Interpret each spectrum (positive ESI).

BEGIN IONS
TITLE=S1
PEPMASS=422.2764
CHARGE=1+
217.143 999 C11H21O4+
125.096 980 C8H13O+
387.238 950 C20H35O7+ loss of H2O + NH3
189.112 947 C9H17O4+
245.138 884 C12H21O5+
97.102 603 C7H13+
227.128 393 C12H19O4+
388.241 277
369.227 262 C20H33O6+ loss of 2 H2O + NH3
107.086 232 C8H11+
83.086 229 C6H11+
171.102 150 C9H15O3+
143.108 146
246.141 144
END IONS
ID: Best ion formula, uncertain: C20H40NO8+. Eluted at 230 s.

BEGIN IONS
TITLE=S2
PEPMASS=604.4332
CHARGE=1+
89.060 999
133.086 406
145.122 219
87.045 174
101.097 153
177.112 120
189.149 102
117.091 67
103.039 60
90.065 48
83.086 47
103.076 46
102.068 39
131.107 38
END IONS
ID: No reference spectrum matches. Tentative formulas, best first: C32H63NO7P+ 0.72. Top candidate: [M+H]+ of C32H62NO7P. Under C32H63NO7P+: fragment formulas: 189.149 C10H21O3+, 145.122 C8H17O2+, 117.091 C6H13O2+, 103.076 C5H11O2+, 103.039 C4H7O3+, 101.097 C6H13O+, 87.045 C4H7O2+, 83.086 C6H11+. Eluted at 232 s.

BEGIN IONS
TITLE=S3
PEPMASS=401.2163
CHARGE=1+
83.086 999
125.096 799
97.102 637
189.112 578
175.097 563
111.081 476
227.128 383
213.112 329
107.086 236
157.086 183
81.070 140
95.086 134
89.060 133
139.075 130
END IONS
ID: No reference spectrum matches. Tentative formulas, best first: C20H33O8+ 0.74. Top candidate: [M+H]+ of C20H32O8. Under C20H33O8+: peaks explained: 227.128 C12H19O4+, 213.112 C11H17O4+, 189.112 C9H17O4+, 175.097 C8H15O4+, 157.086 C8H13O3+, 139.075 C8H11O2+, 125.096 C8H13O+, 111.081 C7H11O+, 107.086 C8H11+, 97.102 C7H13+, 95.086 C7H11+, 89.060 C4H9O2+, 83.086 C6H11+, 81.070 C6H9+. Eluted at 231 s.

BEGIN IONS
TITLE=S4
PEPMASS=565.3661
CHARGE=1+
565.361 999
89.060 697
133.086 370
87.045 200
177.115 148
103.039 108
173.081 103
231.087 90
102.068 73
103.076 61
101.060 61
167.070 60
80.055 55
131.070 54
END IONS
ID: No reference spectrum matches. Formula: undetermined. By mass alone: 131.070 C6H11O3+, 103.076 C5H11O2+, 103.039 C4H7O3+, 101.060 C5H9O2+, 89.060 C4H9O2+, 87.045 C4H7O2+. Often a marker: 89.060 (polyethylene glycol unit); isomers are possible. Eluted at 231 s.

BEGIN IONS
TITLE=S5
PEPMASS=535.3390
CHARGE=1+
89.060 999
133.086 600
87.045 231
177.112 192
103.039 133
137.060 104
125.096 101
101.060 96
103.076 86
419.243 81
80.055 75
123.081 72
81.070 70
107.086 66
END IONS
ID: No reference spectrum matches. Tentative formulas, best first: C27H52O8P+ 0.52. Top candidate: [M+H]+ of C27H51O8P. Under C27H52O8P+: fragments: 137.060 C8H9O2+, 125.096 C8H13O+, 123.081 C8H11O+, 107.086 C8H11+, 103.076 C5H11O2+, 103.039 C4H7O3+, 101.060 C5H9O2+, 87.045 C4H7O2+, 81.070 C6H9+. Eluted at 232 s.

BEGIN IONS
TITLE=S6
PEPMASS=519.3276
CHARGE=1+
89.060 999 C4H9O2+
133.086 522
87.045 246 C4H7O2+
389.251 186
177.112 171 C8H17O4+
125.096 132 C8H13O+
101.060 104 C5H9O2+
95.087 102
322.274 101 C20H36NO2+
80.056 96
107.087 93
83.087 93
103.040 89 C4H7O3+
109.103 80
END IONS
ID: Best ion formula, uncertain: C25H47N2O9+. Another ion of the same compound would help confirm this. Eluted at 231 s.

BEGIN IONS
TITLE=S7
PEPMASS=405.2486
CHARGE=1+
125.096 999 C8H13O+
189.112 901 C9H17O4+
97.102 771 C7H13+
217.143 685 C11H21O4+
245.138 667 C12H21O5+
387.238 597 C20H35O7+ loss of H2O
227.128 414 C12H19O4+
83.086 280 C6H11+
107.086 262 C8H11+
369.227 212 C20H33O6+ loss of 2 H2O
388.241 191
171.101 189 C9H15O3+
143.107 151 C8H15O2+
79.055 144 C6H7+
END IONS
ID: Best ion formula, uncertain: C20H37O8+. Eluted at 229 s.

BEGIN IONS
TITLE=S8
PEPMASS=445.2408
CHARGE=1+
125.096 999 C8H13O+
89.060 756 C4H9O2+
189.112 676 C9H17O4+
109.102 528 C8H13+
97.102 518 C7H13+
173.120 460
107.086 431 C8H11+
99.045 429 C5H7O2+
143.120 427
227.131 399
81.070 397 C6H9+
83.086 393 C6H11+
184.136 386
133.086 378
END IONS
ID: Best ion formula, uncertain: C20H38NaO9+. Another ion of the same compound would help confirm this. Eluted at 230 s.

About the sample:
Listed for the study as a whole: Homo sapiens, environmental samples
Acquired on: Orbitrap (Q-Exactive)
Preparation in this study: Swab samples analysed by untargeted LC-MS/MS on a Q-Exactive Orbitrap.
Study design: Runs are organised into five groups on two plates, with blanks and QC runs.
This injection: material: swab
MassIVE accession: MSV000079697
